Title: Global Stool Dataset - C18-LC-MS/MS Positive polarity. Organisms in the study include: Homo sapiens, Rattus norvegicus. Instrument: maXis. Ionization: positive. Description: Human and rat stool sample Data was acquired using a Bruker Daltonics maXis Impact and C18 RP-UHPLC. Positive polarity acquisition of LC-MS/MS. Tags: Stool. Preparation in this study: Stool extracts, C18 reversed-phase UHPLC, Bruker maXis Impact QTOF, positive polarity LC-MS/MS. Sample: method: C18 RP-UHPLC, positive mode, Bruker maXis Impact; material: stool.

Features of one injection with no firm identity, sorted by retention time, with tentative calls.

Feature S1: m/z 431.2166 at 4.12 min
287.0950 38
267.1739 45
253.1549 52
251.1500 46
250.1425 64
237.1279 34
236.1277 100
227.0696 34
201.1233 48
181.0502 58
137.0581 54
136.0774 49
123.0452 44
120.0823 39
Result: Best ion formula, uncertain: C23H31N2O6+.
Peak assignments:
- 201.1233 C9H17N2O3+
- 227.0696 C14H11O3+
- 236.1277 C13H18NO3+
- 237.1279 C17H17O+
- 250.1425 C14H20NO3+
- 251.1500 C14H21NO3+•
- 253.1549 C13H21N2O3+
- 267.1739 C19H23O+

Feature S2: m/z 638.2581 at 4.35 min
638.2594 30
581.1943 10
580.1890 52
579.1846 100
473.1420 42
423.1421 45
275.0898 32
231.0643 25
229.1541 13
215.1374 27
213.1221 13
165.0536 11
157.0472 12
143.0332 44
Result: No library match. Formula: undetermined. Neutral losses: C3H9N to 579.1846.

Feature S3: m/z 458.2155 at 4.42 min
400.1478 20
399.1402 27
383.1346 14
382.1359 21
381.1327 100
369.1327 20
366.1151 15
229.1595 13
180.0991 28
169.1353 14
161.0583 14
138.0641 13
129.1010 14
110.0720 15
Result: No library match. Formula: undetermined. Neutral losses: C3H9N to 399.1402.

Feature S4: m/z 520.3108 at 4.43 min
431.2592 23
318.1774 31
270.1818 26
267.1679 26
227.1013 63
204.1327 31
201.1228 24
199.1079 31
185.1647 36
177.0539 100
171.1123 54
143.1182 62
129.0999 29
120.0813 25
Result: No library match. Formula: undetermined. Low-mass fragments fit 143.1182 C7H15N2O+, 120.0813 C8H10N+. Possible markers: 120.0813 (phenylalanine immonium).

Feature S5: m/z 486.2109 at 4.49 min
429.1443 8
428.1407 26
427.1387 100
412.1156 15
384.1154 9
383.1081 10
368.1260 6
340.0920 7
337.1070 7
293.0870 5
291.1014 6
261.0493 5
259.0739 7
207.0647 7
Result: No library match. Candidate ion formulas, none certain: C26H32NO8+, score 0.40.

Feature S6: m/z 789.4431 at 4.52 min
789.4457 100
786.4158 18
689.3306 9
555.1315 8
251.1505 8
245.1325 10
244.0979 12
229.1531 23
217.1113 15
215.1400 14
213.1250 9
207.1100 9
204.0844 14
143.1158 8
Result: Best ion formula, uncertain: C34H70NaO18+. Another ion of the same compound would help confirm this.

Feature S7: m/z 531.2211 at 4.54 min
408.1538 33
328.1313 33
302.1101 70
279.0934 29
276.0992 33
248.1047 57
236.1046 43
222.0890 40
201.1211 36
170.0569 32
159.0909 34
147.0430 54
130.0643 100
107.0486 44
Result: Best ion formula, uncertain: C29H31N4O6+.
Peak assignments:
- 107.0486 C7H7O+
- 130.0643 C9H8N+
- 147.0430 C9H7O2+
- 159.0909 C10H11N2+
- 170.0569 C8H10O4+•
- 328.1313 C22H18NO2+
- 408.1538 C22H22N3O5+

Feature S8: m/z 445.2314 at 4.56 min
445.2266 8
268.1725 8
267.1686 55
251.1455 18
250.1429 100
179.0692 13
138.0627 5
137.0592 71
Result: Tentatively JBIR-94, COc1cc(CCC(=O)NCCCCNC(=O)CCc2ccc(O)c(OC)c2)ccc1O (C24H32N2O6, [M+H]+). Likely class: Phenols.
Candidates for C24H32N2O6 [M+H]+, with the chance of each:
- 67% JBIR-94, COc1cc(CCC(=O)NCCCCNC(=O)CCc2ccc(O)c(OC)c2)ccc1O
- 33% something else
Peak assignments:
- 137.0592 C8H9O2+
- 179.0692 C10H11O3+
- 250.1429 C14H20NO3+
- 267.1686 C14H23N2O3+
- 445.2266 C24H33N2O6+ (precursor)

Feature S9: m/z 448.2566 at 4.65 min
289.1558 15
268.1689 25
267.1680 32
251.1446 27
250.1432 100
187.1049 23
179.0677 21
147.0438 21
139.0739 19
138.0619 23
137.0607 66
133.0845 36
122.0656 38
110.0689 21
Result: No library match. Formula: undetermined.

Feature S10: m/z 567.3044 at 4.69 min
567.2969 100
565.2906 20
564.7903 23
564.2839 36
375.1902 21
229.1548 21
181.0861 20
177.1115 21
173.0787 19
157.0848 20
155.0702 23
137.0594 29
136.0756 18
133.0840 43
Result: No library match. Formula: undetermined. Low-mass fragments fit 155.0702 C8H11O3+, 136.0756 C8H10NO+. Possible markers: 136.0756 (tyrosine immonium).

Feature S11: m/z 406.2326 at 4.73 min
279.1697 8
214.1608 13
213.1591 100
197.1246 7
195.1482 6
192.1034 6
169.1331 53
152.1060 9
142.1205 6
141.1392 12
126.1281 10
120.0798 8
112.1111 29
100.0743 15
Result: Best ion formula, uncertain: C21H32N3O5+.
Peak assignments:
- 112.1111 C7H14N+
- 120.0798 C8H10N+
- 126.1281 C8H16N+
- 152.1060 C9H14NO+
- 169.1331 C9H17N2O+
- 195.1482 C11H19N2O+
- 213.1591 C11H21N2O2+
- 279.1697 C15H23N2O3+

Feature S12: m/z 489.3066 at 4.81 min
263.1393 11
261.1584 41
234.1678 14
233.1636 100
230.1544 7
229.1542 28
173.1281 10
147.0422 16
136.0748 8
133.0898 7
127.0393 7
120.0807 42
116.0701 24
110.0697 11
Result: Ion C26H41N4O5+, likely [M+H]+ of C26H40N4O5; structure open.
Peak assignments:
- 116.0701 C5H10NO2+
- 120.0807 C8H10N+
- 127.0393 C6H7O3+
- 136.0748 C8H10NO+
- 147.0422 C7H5N3O+•
- 173.1281 C8H17N2O2+
- 229.1542 C11H21N2O3+
- 230.1544 C15H20NO+
- 233.1636 C14H21N2O+
- 261.1584 C15H21N2O2+
- 263.1393 C14H19N2O3+

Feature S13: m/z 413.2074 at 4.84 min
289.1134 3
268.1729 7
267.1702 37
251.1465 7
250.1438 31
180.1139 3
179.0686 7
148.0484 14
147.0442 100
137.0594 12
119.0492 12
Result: Ion C23H29N2O5+, likely [M+H]+ of C23H28N2O5; structure open.
Peak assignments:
- 119.0492 C8H7O+
- 137.0594 C8H9O2+
- 147.0442 C9H7O2+
- 179.0686 C10H11O3+
- 250.1438 C14H20NO3+
- 267.1702 C14H23N2O3+

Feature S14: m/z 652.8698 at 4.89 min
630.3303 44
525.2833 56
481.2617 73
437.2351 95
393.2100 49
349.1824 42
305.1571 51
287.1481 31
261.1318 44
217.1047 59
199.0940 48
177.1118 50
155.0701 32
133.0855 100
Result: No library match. Formula: undetermined. Low-mass fragments fit 155.0701 C8H11O3+.

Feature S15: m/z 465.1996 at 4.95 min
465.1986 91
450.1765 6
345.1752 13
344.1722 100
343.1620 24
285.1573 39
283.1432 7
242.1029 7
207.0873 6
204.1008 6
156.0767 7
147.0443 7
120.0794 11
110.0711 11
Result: Ion C24H30N2NaO6+, likely [M+Na]+ of C24H30N2O6; structure open. Likely class: Cinnamic acids and derivatives. Another ion of the same compound would help confirm this.
Peak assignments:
- 120.0794 C8H10N+
- 147.0443 C9H7O2+
- 204.1008 C12H14NO2+
- 207.0873 C12H12N2Na+
- 465.1986 C24H30N2NaO6+ (precursor)

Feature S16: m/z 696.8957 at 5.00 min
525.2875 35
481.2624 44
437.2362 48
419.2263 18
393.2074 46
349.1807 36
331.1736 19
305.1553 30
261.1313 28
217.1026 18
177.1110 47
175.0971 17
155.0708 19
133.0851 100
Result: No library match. Formula: undetermined.

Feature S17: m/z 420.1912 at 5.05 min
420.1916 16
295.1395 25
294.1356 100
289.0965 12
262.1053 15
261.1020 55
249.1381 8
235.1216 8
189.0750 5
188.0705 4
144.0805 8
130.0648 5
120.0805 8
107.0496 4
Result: Best ion formula, uncertain: C24H26N3O4+.
Peak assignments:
- 120.0805 C8H10N+
- 130.0648 C9H8N+
- 144.0805 C10H10N+
- 188.0705 C11H10NO2+
- 235.1216 C16H15N2+
- 249.1381 C17H17N2+
- 261.1020 C17H13N2O+
- 289.0965 C18H13N2O2+
- 294.1356 C18H18N2O2+•
- 420.1916 C24H26N3O4+ (precursor)

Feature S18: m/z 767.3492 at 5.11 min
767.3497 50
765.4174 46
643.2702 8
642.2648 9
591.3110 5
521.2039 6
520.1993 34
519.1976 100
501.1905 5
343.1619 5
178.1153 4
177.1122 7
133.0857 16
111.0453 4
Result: Best ion formula, uncertain: C40H47N8O8+. A better scan would help confirm this.
Candidates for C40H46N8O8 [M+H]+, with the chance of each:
- 15% CC1(C)Cc2cc(NC(=O)c3cnn4c3OCC(CC3(C)Cc5cc(NC(=O)c6ccc(=O)[nH]n6)c(N6CCOCC6)cc5O3)C4)c(N3CCOCC3)cc2O1
- 85% something else
Peak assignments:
- 642.2648 C33H36N7O7+
- 643.2702 C35H39N4O8+
- 767.3497 C40H47N8O8+ (precursor)

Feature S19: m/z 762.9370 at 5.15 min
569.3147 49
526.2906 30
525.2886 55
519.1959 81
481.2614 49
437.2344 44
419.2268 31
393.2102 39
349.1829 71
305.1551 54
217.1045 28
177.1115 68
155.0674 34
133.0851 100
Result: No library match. Formula: undetermined.

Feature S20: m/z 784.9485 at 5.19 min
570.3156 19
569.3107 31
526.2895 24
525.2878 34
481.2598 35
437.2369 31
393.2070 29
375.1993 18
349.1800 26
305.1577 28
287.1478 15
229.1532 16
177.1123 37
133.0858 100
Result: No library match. Formula: undetermined. Low-mass fragments fit 133.0858 C6H13O3+. Possible markers: 133.0858 (polyethylene glycol unit).

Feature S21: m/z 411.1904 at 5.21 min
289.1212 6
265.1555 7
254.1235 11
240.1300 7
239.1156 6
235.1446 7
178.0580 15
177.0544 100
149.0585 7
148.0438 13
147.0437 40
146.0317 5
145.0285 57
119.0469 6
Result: [M+H]+ of C23H26N2O5, probably COc1cc(C=CC(=O)NCCCCNC(=O)C=Cc2ccc(O)cc2)ccc1O. Likely class: Cinnamic acids and derivatives.
Candidates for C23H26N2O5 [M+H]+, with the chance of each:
- 75% COc1cc(C=CC(=O)NCCCCNC(=O)C=Cc2ccc(O)cc2)ccc1O
- 25% something else
Peak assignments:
- 145.0285 C9H5O2+
- 147.0437 C9H7O2+ coumaroyl acylium
- 149.0585 C9H9O2+
- 177.0544 C10H9O3+ feruloyl acylium
- 235.1446 C13H19N2O2+
- 239.1156 C15H15N2O+
- 289.1212 C20H17O2+

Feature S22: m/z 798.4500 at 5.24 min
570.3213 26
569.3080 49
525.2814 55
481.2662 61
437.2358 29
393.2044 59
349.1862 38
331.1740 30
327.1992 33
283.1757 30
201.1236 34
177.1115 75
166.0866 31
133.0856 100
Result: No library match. Formula: undetermined. Low-mass fragments fit 166.0866 C9H12NO2+, 133.0856 C6H13O3+. Possible markers: 133.0856 (polyethylene glycol unit).

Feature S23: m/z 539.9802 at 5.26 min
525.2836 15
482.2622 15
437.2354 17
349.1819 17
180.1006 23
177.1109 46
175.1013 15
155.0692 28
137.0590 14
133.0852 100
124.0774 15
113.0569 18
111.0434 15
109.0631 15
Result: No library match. Formula: undetermined.

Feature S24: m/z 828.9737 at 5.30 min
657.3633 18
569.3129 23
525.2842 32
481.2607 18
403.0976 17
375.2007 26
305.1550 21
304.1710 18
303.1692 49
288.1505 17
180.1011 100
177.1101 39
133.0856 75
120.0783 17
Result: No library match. Formula: undetermined. Low-mass fragments fit 133.0856 C6H13O3+. Possible markers: 133.0856 (polyethylene glycol unit).

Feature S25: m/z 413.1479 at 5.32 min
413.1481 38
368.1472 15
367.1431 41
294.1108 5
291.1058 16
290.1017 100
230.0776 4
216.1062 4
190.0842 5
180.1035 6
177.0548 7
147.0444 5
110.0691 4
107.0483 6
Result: Best ion formula, uncertain: C25H21N2O4+. A better scan would help confirm this. Much of the strong signal is not assigned to this ion.

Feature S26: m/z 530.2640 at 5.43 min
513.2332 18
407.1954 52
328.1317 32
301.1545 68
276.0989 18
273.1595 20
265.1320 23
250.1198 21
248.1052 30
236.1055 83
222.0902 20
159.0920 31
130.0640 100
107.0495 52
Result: Best ion formula, uncertain: C31H36N3O5+.
Peak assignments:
- 107.0495 C7H7O+
- 130.0640 C9H8N+
- 159.0920 C10H11N2+
- 222.0902 C15H12NO+
- 236.1055 C16H14NO+
- 248.1052 C17H14NO+
- 250.1198 C14H18O4+•
- 265.1320 C17H17N2O+
- 273.1595 C16H21N2O2+
- 276.0989 C15H16O5+•
- 301.1545 C17H21N2O3+
- 328.1317 C22H18NO2+
- 407.1954 C24H27N2O4+

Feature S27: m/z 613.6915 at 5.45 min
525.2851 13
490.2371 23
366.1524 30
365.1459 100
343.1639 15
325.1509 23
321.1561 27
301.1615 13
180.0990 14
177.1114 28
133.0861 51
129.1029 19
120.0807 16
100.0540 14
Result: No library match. Formula: undetermined. Low-mass fragments fit 133.0861 C6H13O3+, 120.0807 C8H10N+. Possible markers: 133.0861 (polyethylene glycol unit), 120.0807 (phenylalanine immonium).

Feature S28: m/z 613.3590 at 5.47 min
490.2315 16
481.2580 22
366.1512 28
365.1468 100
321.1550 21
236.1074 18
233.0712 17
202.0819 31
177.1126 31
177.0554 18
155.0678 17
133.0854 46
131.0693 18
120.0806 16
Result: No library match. Formula: undetermined. Low-mass fragments fit 120.0806 C8H10N+. Possible markers: 120.0806 (phenylalanine immonium).

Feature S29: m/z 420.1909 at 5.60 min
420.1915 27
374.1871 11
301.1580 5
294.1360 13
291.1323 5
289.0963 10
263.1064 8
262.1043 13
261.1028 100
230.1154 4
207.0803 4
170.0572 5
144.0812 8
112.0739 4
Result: Ion C24H26N3O4+, likely [M+H]+ of C24H25N3O4; structure open. A better scan would help confirm this.
Peak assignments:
- 144.0812 C10H10N+
- 207.0803 C15H11O+
- 230.1154 C14H16NO2+
- 261.1028 C17H13N2O+
- 289.0963 C18H13N2O2+
- 291.1323 C15H19N2O4+
- 294.1360 C18H18N2O2+•
- 301.1580 C22H21O+
- 374.1871 C23H24N3O2+ (loss of CH2O2)
- 420.1915 C24H26N3O4+ (precursor)
